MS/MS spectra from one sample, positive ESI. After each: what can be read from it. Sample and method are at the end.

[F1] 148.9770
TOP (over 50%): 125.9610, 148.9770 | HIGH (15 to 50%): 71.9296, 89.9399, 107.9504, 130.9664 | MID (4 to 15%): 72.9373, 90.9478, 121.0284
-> Likely iron adduct ion: FeC2H7NO3+. Confidence 0.97. RT 3.3 min.

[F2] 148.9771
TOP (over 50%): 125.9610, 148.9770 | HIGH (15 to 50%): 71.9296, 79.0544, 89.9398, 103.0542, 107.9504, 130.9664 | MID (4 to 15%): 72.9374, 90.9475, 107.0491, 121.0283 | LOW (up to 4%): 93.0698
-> Likely iron adduct ion: FeC2H7NO3+. Confidence 0.97. RT 3.4 min.

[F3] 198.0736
TOP (over 50%): 152.0685 [C6H11NNaO2+ (loss of CH2O2)], 198.0739 [precursor] | HIGH (15 to 50%): 97.0285 [C5H5O2+ (loss of C2H8NNaO2)], 174.9845 | MID (4 to 15%): 85.0285 [C4H5O2+ (loss of C3H8NNaO2)], 98.9753, 100.0242, 110.0600 [C6H8NO+ (loss of CH5NaO3)], 124.0755 [C7H10NO+ (loss of H3NaO3)], 134.9962, 138.0549 [C7H8NO2+ (loss of H5NaO2)], 140.0706 [C7H10NO2+ (loss of H3NaO2)], 146.9967, 180.0648
-> Ion C7H13NNaO4+, likely [M+Na]+ of C7H13NO4; structure open. Confidence 0.72. RT 3.4 min.
Possible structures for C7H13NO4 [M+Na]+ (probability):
- 2-aminoheptanedioic acid, NC(CCCCC(=O)O)C(=O)O, p=0.11
- 2-[[(1R)-1-carboxyethyl]amino]butanoic acid, CCC(NC(C)C(=O)O)C(=O)O, p=0.03
- something else, p=0.86

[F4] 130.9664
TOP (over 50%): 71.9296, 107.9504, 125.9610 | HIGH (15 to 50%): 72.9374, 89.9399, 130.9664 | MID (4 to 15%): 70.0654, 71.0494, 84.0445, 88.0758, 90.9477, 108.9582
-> Likely inorganic or metal-containing ion. Confidence 0.80. RT 3.4 min.

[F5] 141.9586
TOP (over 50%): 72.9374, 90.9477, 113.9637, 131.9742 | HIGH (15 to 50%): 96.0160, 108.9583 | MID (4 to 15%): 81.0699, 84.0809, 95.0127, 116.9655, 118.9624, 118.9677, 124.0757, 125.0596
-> Likely inorganic or metal-containing ion. Confidence 0.80. RT 3.2 min.

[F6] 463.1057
TOP (over 50%): 463.1057 [precursor] | HIGH (15 to 50%): 243.0475 [C8H12NaO7+], 389.0689 [C13H18NaO12+ (loss of C3H6O2)] | MID (4 to 15%): 299.0736 [C11H16NaO8+ (loss of C5H8O6)] | LOW (up to 4%): 225.0370 [C8H10NaO6+], 226.0451, 227.0524 [C8H12NaO6+], 403.0846 [C14H20NaO12+ (loss of C2H4O2)], 445.0948 [C16H22NaO13+ (loss of H2O)]
-> Tentative composition C16H24NaO14+. Confidence 0.81. RT 3.5 min.

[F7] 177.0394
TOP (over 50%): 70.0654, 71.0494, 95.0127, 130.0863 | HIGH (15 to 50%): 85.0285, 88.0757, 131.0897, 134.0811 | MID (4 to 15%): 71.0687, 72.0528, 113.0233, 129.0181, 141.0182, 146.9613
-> Losses from the precursor: 2 H2O to 141.0182. Low-mass fragments fit 113.0233 C5H5O3+, 85.0285 C4H5O2+, 71.0494 C4H7O+. No formula scored well. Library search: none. RT 3.2 min.

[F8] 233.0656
TOP (over 50%): 184.9561, 194.9407, 212.9512 | HIGH (15 to 50%): 71.0131 [C3H3O2+ (loss of C6H10O5)], 74.0602, 111.0078 [C5H3O3+ (loss of C4H10O4)], 117.0181 [C4H5O4+ (loss of C5H8O3)], 129.0182 [C5H5O4+ (loss of C4H8O3)], 131.0339 [C5H7O4+ (loss of C4H6O3)], 143.0340 [C6H7O4+ (loss of C3H6O3)], 145.0131 [C5H5O5+ (loss of C4H8O2)], 159.0289 [C6H7O5+ (loss of C3H6O2)], 166.9455, 173.0446 [C7H9O5+ (loss of C2H4O2)]
-> Ion C9H13O7+, likely [M+H]+ of C9H12O7; structure open. Confidence 0.78. RT 3.4 min.

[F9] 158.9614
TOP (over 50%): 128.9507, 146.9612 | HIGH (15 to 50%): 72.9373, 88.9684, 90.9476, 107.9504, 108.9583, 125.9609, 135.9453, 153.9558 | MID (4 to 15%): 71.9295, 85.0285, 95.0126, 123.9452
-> Likely inorganic or metal-containing ion. Confidence 0.80. RT 3.2 min.

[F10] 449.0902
TOP (over 50%): 449.0904 [precursor] | HIGH (15 to 50%): 243.0475 [C8H12NaO7+] | MID (4 to 15%): 229.0319 [C7H10NaO7+], 375.0538 [C12H16NaO12+ (loss of C3H6O2)], 389.0694 [C13H18NaO12+ (loss of C2H4O2)], 431.0789 [C15H20NaO13+ (loss of H2O)] | LOW (up to 4%): 212.0289, 213.0378 [C7H10NaO6+], 225.0367 [C8H10NaO6+], 226.0457, 285.0572 [C10H14NaO8+ (loss of C5H8O6)], 299.0721, 357.0437, 359.0592
-> Tentative composition C15H22NaO14+. Confidence 0.70. RT 3.1 min.

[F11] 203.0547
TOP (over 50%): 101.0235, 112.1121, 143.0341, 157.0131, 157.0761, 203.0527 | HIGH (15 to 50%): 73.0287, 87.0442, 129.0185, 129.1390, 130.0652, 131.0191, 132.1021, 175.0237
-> Losses from the precursor: C2H4 to 175.0237, C2H6O to 157.0131, C2H4O2 to 143.0341. Low-mass fragments fit 129.0185 C5H5O4+, 101.0235 C4H5O3+, 87.0442 C4H7O2+, 73.0287 C3H5O2+. No formula scored well. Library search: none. RT 3.2 min.

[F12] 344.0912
TOP (over 50%): 344.0913 [precursor] | HIGH (15 to 50%): 197.0378 [C8H9N2O2S+ (loss of C5H9NO4)], 326.0801 [C13H16N3O5S+ (loss of H2O)] | MID (4 to 15%): 153.0659 [C7H9N2O2+ (loss of C6H9NO4S)], 165.0658 [C8H9N2O2+ (loss of C5H9NO4S)], 225.0692 [C10H13N2O2S+ (loss of C3H5NO4)], 241.0640 [C10H13N2O3S+ (loss of C3H5NO3)], 269.0587 [C11H13N2O4S+ (loss of C2H5NO2)], 280.0742 [C12H14N3O3S+ (loss of CH2O2 + H2O)] | LOW (up to 4%): 112.0217 [C5H6NS+], 151.0322 [C7H7N2S+ (loss of C6H11NO6)], 191.0814 [C10H11N2O2+ (loss of C3H7NO4S)], 223.0537 [C10H11N2O2S+ (loss of C3H7NO4)], 298.0837
-> Ion C13H18N3O6S+, likely [M+H]+ of C13H17N3O6S; structure open. Confidence 0.72. RT 3.0 min.

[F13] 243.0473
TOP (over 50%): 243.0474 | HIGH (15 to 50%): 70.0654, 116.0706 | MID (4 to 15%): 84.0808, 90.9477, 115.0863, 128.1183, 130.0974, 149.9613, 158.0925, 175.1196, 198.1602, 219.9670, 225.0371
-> Losses from the precursor: H2O to 225.0371. No formula scored well. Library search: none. RT 3.2 min.

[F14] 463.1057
TOP (over 50%): 463.1055 [precursor] | HIGH (15 to 50%): 243.0473 [C8H12NaO7+], 389.0692 [C13H18NaO12+ (loss of C3H6O2)] | MID (4 to 15%): 299.0733 [C11H16NaO8+ (loss of C5H8O6)] | LOW (up to 4%): 225.0370 [C8H10NaO6+], 226.0445, 227.0527 [C8H12NaO6+], 327.0314 [C11H12NaO10+ (loss of C5H12O4)], 373.0723 [C13H18NaO11+ (loss of C3H6O3)], 445.0952 [C16H22NaO13+ (loss of H2O)]
-> Tentative composition C16H24NaO14+. Confidence 0.81. RT 3.3 min.

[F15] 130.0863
TOP (over 50%): 84.0445 [C4H6NO+ (loss of C2H6O)] | HIGH (15 to 50%): 70.0654 [C4H8N+ (loss of C2H4O2)], 71.0494 [C4H7O+ (loss of C2H5NO)] | MID (4 to 15%): 71.9295, 88.0757 [C4H10NO+ (loss of C2H2O)], 97.0076, 107.9504, 125.9610, 130.0862 [precursor]
-> Ion C6H12NO2+, likely [M+H]+ of C6H11NO2; structure open. A better scan would help confirm this. Confidence 0.74. RT 3.2 min.
Possible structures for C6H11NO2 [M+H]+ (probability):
- 4-Acetamidobutanal, CC(=O)NCCCC=O, p=0.31
- something else, p=0.69

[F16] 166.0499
TOP (over 50%): 166.0501 [precursor] | HIGH (15 to 50%): 120.0808 | MID (4 to 15%): 95.0492 [C6H7O+ (loss of C2HNO2)], 110.0601 [C6H8NO+ (loss of C2O2)], 122.0601 [C7H8NO+ (loss of CO2)], 123.0441 [C7H7O2+ (loss of HNCO)], 138.0550 [C7H8NO2+ (loss of CO)], 151.0265 [C7H5NO3+•] | LOW (up to 4%): 103.0543, 108.0443 [C6H6NO+ (loss of C2H2O2)], 128.0453, 142.9669, 149.0460, 153.0405
-> Ion C8H8NO3+, likely [M+H]+ of C8H7NO3; structure open. Confidence 0.86. RT 3.1 min.
Possible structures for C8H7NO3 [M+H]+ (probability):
- Coixol, COc1ccc2nc(O)oc2c1, p=0.45
- 5-methoxy-3H-1,3-benzoxazol-2-one, COc1ccc2oc(=O)[nH]c2c1, p=0.11
- something else, p=0.44

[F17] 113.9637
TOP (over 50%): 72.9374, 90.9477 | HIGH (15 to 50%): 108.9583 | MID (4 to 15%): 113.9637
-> Likely iron adduct ion: FeC2H4NO+. Confidence 0.97. RT 3.2 min.

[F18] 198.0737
TOP (over 50%): 152.0685 [C6H11NNaO2+ (loss of CH2O2)], 198.0739 [precursor] | HIGH (15 to 50%): 174.9850 | MID (4 to 15%): 85.0286 [C4H5O2+ (loss of C3H8NNaO2)], 97.0285 [C5H5O2+ (loss of C2H8NNaO2)], 116.9861, 138.0547 [C7H8NO2+ (loss of H5NaO2)], 140.0704 [C7H10NO2+ (loss of H3NaO2)], 180.0645 | LOW (up to 4%): 95.0603, 100.0243, 124.0756 [C7H10NO+ (loss of H3NaO3)], 134.9966
-> Ion C7H13NNaO4+, likely [M+Na]+ of C7H13NO4; structure open. Confidence 0.71. RT 3.1 min.
Possible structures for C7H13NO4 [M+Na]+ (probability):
- 2-aminoheptanedioic acid, NC(CCCCC(=O)O)C(=O)O, p=0.11
- 2-[[(1R)-1-carboxyethyl]amino]butanoic acid, CCC(NC(C)C(=O)O)C(=O)O, p=0.03
- something else, p=0.86

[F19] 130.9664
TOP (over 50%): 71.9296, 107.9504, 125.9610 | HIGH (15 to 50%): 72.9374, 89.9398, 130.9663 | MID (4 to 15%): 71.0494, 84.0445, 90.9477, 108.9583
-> Likely inorganic or metal-containing ion. Confidence 0.80. RT 3.1 min.

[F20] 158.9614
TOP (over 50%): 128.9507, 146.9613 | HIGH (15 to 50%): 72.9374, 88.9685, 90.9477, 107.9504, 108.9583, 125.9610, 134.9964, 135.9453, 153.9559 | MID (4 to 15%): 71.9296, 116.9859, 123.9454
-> Likely inorganic or metal-containing ion. Confidence 0.80. RT 3.5 min.

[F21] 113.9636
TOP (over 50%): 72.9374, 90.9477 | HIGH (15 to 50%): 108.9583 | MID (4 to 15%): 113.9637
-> Likely iron adduct ion: FeC2H4NO+. Confidence 0.97. RT 3.3 min.

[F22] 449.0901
TOP (over 50%): 449.0904 [precursor] | HIGH (15 to 50%): 243.0475 [C8H12NaO7+] | MID (4 to 15%): 229.0319 [C7H10NaO7+], 375.0531 [C12H16NaO12+ (loss of C3H6O2)], 389.0689 [C13H18NaO12+ (loss of C2H4O2)], 431.0804 [C15H20NaO13+ (loss of H2O)] | LOW (up to 4%): 126.0553, 169.0105 [C5H6NaO5+], 212.0296, 225.0370 [C8H10NaO6+], 226.0447, 285.0581 [C10H14NaO8+ (loss of C5H8O6)], 299.0734 [C11H16NaO8+ (loss of C4H6O6)], 357.0438
-> Tentative composition C15H22NaO14+. Confidence 0.70. RT 3.4 min.

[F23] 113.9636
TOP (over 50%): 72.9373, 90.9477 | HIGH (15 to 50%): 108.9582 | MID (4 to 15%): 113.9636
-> Likely iron adduct ion: FeC2H4NO+. Confidence 0.97. RT 3.0 min.

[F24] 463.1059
TOP (over 50%): 463.1056 [precursor] | HIGH (15 to 50%): 243.0474 [C8H12NaO7+], 389.0691 [C13H18NaO12+ (loss of C3H6O2)] | LOW (up to 4%): 225.0367 [C8H10NaO6+], 226.0447, 227.0523 [C8H12NaO6+], 299.0722, 403.0863, 445.0942 [C16H22NaO13+ (loss of H2O)]
-> Tentative composition C16H24NaO14+. Confidence 0.81. RT 3.2 min.

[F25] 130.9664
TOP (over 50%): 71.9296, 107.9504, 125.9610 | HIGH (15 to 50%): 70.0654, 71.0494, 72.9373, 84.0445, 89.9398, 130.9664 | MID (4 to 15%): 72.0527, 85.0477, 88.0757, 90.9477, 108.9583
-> Likely inorganic or metal-containing ion. Confidence 0.80. RT 3.2 min.

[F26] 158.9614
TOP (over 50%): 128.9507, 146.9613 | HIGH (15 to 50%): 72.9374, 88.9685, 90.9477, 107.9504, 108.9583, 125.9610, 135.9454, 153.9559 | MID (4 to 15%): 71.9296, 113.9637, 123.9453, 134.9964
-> Likely inorganic or metal-containing ion. Confidence 0.80. RT 3.1 min.

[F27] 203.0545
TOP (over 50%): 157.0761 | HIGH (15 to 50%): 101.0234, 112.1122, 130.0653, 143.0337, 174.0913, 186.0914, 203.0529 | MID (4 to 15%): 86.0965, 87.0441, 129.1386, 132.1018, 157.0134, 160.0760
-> Losses from the precursor: C2H6O to 157.0134, C2H4O2 to 143.0337. Low-mass fragments fit 157.0134 C6H5O5+, 101.0234 C4H5O3+, 87.0441 C4H7O2+. No formula scored well. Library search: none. RT 3.5 min.

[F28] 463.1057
TOP (over 50%): 463.1054 [precursor] | HIGH (15 to 50%): 243.0474 [C8H12NaO7+], 389.0697 | MID (4 to 15%): 299.0718 | LOW (up to 4%): 225.0369 [C8H10NaO6+], 226.0451, 227.0524 [C8H12NaO6+], 373.0744 [C13H18NaO11+ (loss of C3H6O3)], 445.0940 [C16H22NaO13+ (loss of H2O)]
-> Tentative composition C16H24NaO14+. Confidence 0.81. RT 3.0 min.

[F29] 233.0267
TOP (over 50%): 233.0267 [precursor] | HIGH (15 to 50%): 71.0131 [C3H3O2+ (loss of C3H7NaO6)], 117.0182 [C4H5O4+ (loss of C2H5NaO4)], 131.0338 [C5H7O4+ (loss of CH3NaO4)], 143.0340, 145.0132 [C5H5O5+ (loss of CH5NaO3)], 159.0291 [C6H7O5+ (loss of H3NaO3)], 184.9564, 194.9407, 212.9514 | MID (4 to 15%): 74.0603, 129.0183 [C5H5O4+ (loss of CH5NaO4)], 166.9457, 173.0443
-> Ion C6H10NaO8+, likely [M+Na]+ of C6H10O8; structure open. Confidence 0.71. RT 3.4 min.
Possible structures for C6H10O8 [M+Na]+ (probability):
- Mucic acid, O=C(O)C(O)C(O)C(O)C(O)C(=O)O, p=0.27
- 3,4,5,6-tetrahydroxyoxane-2-carboperoxoic acid, O=C(OO)C1OC(O)C(O)C(O)C1O, p=0.07
- something else, p=0.66

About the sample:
Source: Solanum lycopersicum
Acquired on: Q Exactive
Material: Seedling
Time: 3 days post planting
Extract: methanol-water (1:1)
Method: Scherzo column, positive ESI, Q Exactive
Data set: Tomato Endophyte Positive Mode
Repository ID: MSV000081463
